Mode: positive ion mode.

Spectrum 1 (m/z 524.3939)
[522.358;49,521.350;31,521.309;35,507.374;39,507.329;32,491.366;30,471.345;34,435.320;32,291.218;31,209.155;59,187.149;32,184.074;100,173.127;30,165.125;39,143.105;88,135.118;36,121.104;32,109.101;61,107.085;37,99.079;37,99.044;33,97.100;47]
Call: Low-mass fragments fit 135.118 C10H15+, 109.101 C8H13+, 107.085 C8H11+. No confident formula. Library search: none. Retention time: 373 s.

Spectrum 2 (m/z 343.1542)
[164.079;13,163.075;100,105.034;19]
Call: Peaks explained: 163.075 C10H11O2+, 105.034 C7H5O+. Tentatively Di(propylene glycol) dibenzoate, CC(COCC(C)OC(=O)c1ccccc1)OC(=O)c1ccccc1 (C20H22O5, [M+H]+). Class: Benzene and substituted derivatives. Estimated probability 0.61. Retention time: 376 s.
Ranked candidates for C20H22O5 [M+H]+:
  Di(propylene glycol) dibenzoate, CC(COCC(C)OC(=O)c1ccccc1)OC(=O)c1ccccc1 0.61
  2-(2-benzoyloxypropoxy)propyl benzoate, CC(COC(=O)c1ccccc1)OCC(C)OC(=O)c1ccccc1 0.11
  3-(3-benzoyloxypropoxy)propyl benzoate, O=C(OCCCOCCCOC(=O)c1ccccc1)c1ccccc1 0.10
  2-(1-benzoyloxypropan-2-yloxy)propyl benzoate, CC(COC(=O)c1ccccc1)OC(C)COC(=O)c1ccccc1 0.09
  none of these 0.09

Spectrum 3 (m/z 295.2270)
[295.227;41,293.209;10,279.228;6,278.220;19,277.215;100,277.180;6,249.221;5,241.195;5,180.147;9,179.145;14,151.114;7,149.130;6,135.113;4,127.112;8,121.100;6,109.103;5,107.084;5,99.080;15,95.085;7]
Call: Precursor loses H2O to 277.215. Ion C18H31O3+, likely [M+H]+ of C18H30O3; structure open. Estimated probability 0.90. Retention time: 380 s.

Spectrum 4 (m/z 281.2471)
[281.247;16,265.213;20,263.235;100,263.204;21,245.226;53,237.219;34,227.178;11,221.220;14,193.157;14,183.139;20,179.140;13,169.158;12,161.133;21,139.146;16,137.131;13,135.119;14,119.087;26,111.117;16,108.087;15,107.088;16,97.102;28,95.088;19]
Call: Precursor loses H2O to 263.235, 2 H2O to 245.226. The ion is C18H33O2+. Estimated probability 1.00. Retention time: 380 s.

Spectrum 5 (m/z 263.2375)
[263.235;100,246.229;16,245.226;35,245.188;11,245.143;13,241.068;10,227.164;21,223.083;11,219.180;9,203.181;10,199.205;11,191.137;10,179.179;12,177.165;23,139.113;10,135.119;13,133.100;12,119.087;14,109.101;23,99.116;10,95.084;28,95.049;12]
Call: Precursor loses H2O to 245.226. The ion is C18H31O+. Retention time: 385 s.

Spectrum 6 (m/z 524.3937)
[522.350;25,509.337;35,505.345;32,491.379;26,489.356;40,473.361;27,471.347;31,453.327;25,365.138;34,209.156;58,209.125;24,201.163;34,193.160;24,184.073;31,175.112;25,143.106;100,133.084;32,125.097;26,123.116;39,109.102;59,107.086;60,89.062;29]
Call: Precursor loses H2O + NH3 to 489.356. Low-mass fragments fit 125.097 C8H13O+, 123.116 C9H15+, 109.102 C8H13+, 107.086 C8H11+. No confident formula. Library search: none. Retention time: 385 s.

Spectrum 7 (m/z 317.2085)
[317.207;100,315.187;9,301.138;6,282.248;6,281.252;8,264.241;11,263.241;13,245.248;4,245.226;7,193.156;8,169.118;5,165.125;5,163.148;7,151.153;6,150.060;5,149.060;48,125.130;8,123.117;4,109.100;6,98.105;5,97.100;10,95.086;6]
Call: Low-mass fragments fit 163.148 C12H19+, 123.117 C9H15+, 97.100 C7H13+, 95.086 C7H11+. No confident formula. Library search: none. Retention time: 387 s.

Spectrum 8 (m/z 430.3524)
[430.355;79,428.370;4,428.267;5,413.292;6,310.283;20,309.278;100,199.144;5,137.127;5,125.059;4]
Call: Ion formula probably C24H48NO5+. Estimated probability 0.58. Retention time: 388 s.

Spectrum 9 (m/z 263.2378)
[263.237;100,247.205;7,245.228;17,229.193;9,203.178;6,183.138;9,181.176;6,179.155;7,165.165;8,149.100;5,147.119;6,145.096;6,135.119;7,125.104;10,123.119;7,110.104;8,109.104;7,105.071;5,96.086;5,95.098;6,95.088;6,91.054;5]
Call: Precursor loses H2O to 245.228. Ion formula probably C18H31O+. Retention time: 390 s.

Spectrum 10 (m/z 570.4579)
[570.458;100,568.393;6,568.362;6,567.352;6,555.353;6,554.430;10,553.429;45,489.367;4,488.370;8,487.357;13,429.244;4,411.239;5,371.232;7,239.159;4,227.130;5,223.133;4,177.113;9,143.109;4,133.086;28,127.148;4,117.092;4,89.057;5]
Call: Precursor loses NH3 to 553.429. Ion C29H64NO9+, likely [M+NH4]+ of C29H60O9; structure open. Class: Organooxygen compounds. A better scan would help confirm this. Estimated probability 0.89. Retention time: 408 s.
Ranked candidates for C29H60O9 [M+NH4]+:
  CCCCCCCCCCCCCOCCOCCOCCOCCOCCOCCOCCOCCO 0.27
  CC(C)CCCCCCCCCCOCCOCCOCCOCCOCCOCCOCCOCCO 0.06
  none of these 0.67

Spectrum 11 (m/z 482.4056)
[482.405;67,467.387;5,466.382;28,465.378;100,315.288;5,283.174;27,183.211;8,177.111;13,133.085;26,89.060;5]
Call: Precursor loses NH3 to 465.378. Ion C25H56NO7+, likely [M+NH4]+ of C25H52O7; structure open. Class: Organooxygen compounds. Estimated probability 0.88. Retention time: 417 s.
Ranked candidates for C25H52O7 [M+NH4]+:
  CCCCCCCCCCCCCOCCOCCOCCOCCOCCOCCO 0.33
  CC(C)CCCCCCCCCCOCCOCCOCCOCCOCCOCCO 0.15
  none of these 0.52

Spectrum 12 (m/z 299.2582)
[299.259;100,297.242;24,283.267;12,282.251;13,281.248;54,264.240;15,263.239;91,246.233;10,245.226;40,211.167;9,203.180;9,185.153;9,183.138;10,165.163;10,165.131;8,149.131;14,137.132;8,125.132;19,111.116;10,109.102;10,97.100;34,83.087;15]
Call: Precursor loses H2O to 281.248, 3 H2O to 245.226. The ion is C18H35O3+. Estimated probability 1.00. Retention time: 420 s.

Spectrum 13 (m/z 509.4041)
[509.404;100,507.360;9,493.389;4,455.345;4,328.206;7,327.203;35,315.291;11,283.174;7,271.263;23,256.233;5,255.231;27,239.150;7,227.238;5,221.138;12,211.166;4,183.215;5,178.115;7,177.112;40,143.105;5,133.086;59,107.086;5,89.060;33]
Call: Ion C27H57O8+, likely [M+H]+ of C27H56O8; structure open. Estimated probability 0.83. Retention time: 432 s.
Ranked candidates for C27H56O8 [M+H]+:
  CCCCCCCCCCCCCOCCOCCOCCOCCOCCOCCOCCO 0.26
  CC(C)CCCCCCCCCCOCCOCCOCCOCCOCCOCCOCCO 0.11
  none of these 0.63

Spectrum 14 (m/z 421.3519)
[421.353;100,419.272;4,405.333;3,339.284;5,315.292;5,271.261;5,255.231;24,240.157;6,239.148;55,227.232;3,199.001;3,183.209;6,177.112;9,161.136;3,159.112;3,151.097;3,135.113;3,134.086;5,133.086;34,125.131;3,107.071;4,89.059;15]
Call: Ion C23H49O6+, likely [M+H]+ of C23H48O6; structure open. A better scan would help confirm this. Estimated probability 0.80. Retention time: 434 s.
Ranked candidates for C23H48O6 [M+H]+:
  2-[2-[2-[2-(2-tridecoxyethoxy)ethoxy]ethoxy]ethoxy]ethanol, CCCCCCCCCCCCCOCCOCCOCCOCCOCCO 0.30
  CCCCCCCOCCOCCOCCOCCOCCOCCCCCC 0.07
  CCCCCCCCOCCOCCOCCOCCOCCOCCCCC 0.06
  CCCCCCCC(CCCCC)OCCOCCOCCOCCOCCO 0.04
  CCCCCCCCC(CCCC)OCCOCCOCCOCCOCCO 0.04
  none of these 0.49

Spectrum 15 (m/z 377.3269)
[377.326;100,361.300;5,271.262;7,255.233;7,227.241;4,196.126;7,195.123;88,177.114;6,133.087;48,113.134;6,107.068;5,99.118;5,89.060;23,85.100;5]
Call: Ion C21H45O5+, likely [M+H]+ of C21H44O5; structure open. A better scan would help confirm this. Estimated probability 0.85. Retention time: 436 s.
Ranked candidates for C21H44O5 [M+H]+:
  2-[2-[2-(2-tridecoxyethoxy)ethoxy]ethoxy]ethanol, CCCCCCCCCCCCCOCCOCCOCCOCCO 0.31
  1-[2-[2-[2-(2-pentoxyethoxy)ethoxy]ethoxy]ethoxy]octane, CCCCCCCCOCCOCCOCCOCCOCCCCC 0.05
  1-[2-[2-[2-(2-hexoxyethoxy)ethoxy]ethoxy]ethoxy]heptane, CCCCCCCOCCOCCOCCOCCOCCCCCC 0.04
  2-[2-[2-(2-tridecan-6-yloxyethoxy)ethoxy]ethoxy]ethanol, CCCCCCCC(CCCCC)OCCOCCOCCOCCO 0.03
  2-[2-[2-(2-tridecan-7-yloxyethoxy)ethoxy]ethoxy]ethanol, CCCCCCC(CCCCCC)OCCOCCOCCOCCO 0.03
  none of these 0.54

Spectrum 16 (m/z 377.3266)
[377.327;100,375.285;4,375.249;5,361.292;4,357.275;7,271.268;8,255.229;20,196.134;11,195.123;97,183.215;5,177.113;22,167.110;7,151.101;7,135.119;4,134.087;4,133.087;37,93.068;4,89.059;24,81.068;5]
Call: Ion C21H45O5+, likely [M+H]+ of C21H44O5; structure open. A better scan would help confirm this. Estimated probability 0.77. Retention time: 437 s.
Ranked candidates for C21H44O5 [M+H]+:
  2-[2-[2-(2-tridecoxyethoxy)ethoxy]ethoxy]ethanol, CCCCCCCCCCCCCOCCOCCOCCOCCO 0.20
  2-[2-[2-(2-tridecan-6-yloxyethoxy)ethoxy]ethoxy]ethanol, CCCCCCCC(CCCCC)OCCOCCOCCOCCO 0.06
  1-[2-[2-[2-(2-pentoxyethoxy)ethoxy]ethoxy]ethoxy]octane, CCCCCCCCOCCOCCOCCOCCOCCCCC 0.05
  2-[2-[2-(2-tridecan-7-yloxyethoxy)ethoxy]ethoxy]ethanol, CCCCCCC(CCCCCC)OCCOCCOCCOCCO 0.05
  2-[2-[2-(2-tridecan-5-yloxyethoxy)ethoxy]ethoxy]ethanol, CCCCCCCCC(CCCC)OCCOCCOCCOCCO 0.05
  none of these 0.59

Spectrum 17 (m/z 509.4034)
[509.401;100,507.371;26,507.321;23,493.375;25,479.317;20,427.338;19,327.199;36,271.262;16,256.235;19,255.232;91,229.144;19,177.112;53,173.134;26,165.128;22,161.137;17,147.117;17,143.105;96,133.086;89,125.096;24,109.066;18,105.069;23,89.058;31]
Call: Ion C27H57O8+, likely [M+H]+ of C27H56O8; structure open. A better scan would help confirm this. Estimated probability 0.82. Retention time: 438 s.
Ranked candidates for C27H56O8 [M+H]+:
  CCCCCCCCCCCCCOCCOCCOCCOCCOCCOCCOCCO 0.22
  CC(C)CCCCCCCCCCOCCOCCOCCOCCOCCOCCOCCO 0.09
  none of these 0.69

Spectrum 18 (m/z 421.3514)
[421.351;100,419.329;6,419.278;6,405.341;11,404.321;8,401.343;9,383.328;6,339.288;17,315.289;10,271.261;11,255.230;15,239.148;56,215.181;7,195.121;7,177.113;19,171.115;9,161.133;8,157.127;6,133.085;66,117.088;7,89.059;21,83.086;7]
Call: Peaks explained: 339.288 C21H39O3+, 315.289 C19H39O3+, 271.261 C17H35O2+, 239.148 C10H23O6+. Ion formula probably C23H49O6+. Estimated probability 0.58. Retention time: 439 s.
Ranked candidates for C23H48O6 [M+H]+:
  2-[2-[2-[2-(2-tridecoxyethoxy)ethoxy]ethoxy]ethoxy]ethanol, CCCCCCCCCCCCCOCCOCCOCCOCCOCCO 0.10
  CCCCCCCOCCOCCOCCOCCOCCOCCCCCC 0.03
  CCCCCCCCOCCOCCOCCOCCOCCOCCCCC 0.03
  none of these 0.84

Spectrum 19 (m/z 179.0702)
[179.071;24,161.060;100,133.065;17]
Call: Precursor loses H2O to 161.060, CH2O2 to 133.065. Assigned ions: 161.060 C10H9O2+, 133.065 C9H9O+. Tentatively 4-Methoxycinnamic acid, COc1ccc(C=CC(=O)O)cc1 (C10H10O3, [M+H]+). Class: Cinnamic acids and derivatives. Estimated probability 0.68. Retention time: 450 s.
Ranked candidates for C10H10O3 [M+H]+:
  4-Methoxycinnamic acid, COc1ccc(C=CC(=O)O)cc1 0.68
  none of these 0.32

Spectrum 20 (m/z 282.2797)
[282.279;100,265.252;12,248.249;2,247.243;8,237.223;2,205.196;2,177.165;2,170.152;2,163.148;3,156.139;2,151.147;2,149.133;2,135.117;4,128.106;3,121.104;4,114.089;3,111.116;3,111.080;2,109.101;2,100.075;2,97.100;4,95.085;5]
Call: Precursor loses NH3 to 265.252, H2O + NH3 to 247.243, C2H7N to 237.223. Ion C18H36NO+, likely [M+H]+ of C18H35NO; structure open. Class: Fatty Acyls. Estimated probability 0.87. Retention time: 451 s.

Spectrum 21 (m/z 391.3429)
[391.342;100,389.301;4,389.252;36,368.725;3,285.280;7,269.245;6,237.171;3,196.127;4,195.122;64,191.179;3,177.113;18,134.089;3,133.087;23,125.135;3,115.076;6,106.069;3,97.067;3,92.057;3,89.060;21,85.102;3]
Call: Ion formula probably C22H47O5+. Estimated probability 0.58. Retention time: 457 s.
Ranked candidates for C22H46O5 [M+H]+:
  2-[2-[2-(2-tetradecoxyethoxy)ethoxy]ethoxy]ethanol, CCCCCCCCCCCCCCOCCOCCOCCOCCO 0.38
  none of these 0.62

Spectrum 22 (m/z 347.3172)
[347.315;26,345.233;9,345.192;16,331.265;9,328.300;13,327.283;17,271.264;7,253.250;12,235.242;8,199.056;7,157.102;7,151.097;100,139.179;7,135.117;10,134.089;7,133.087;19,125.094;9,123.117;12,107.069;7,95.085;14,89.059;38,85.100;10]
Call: Assigned ions: 235.242 C17H31+, 151.097 C6H15O4+, 135.117 C10H15+, 123.117 C9H15+, 95.085 C7H11+, 85.100 C6H13+. Ion formula probably C20H43O4+. Estimated probability 0.58. Retention time: 459 s.
Ranked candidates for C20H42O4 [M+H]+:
  2-[2-(2-tetradecoxyethoxy)ethoxy]ethanol, CCCCCCCCCCCCCCOCCOCCOCCO 0.38
  none of these 0.62

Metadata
Source given for the study: Homo sapiens
Mass spectrometer: maXis
Preparation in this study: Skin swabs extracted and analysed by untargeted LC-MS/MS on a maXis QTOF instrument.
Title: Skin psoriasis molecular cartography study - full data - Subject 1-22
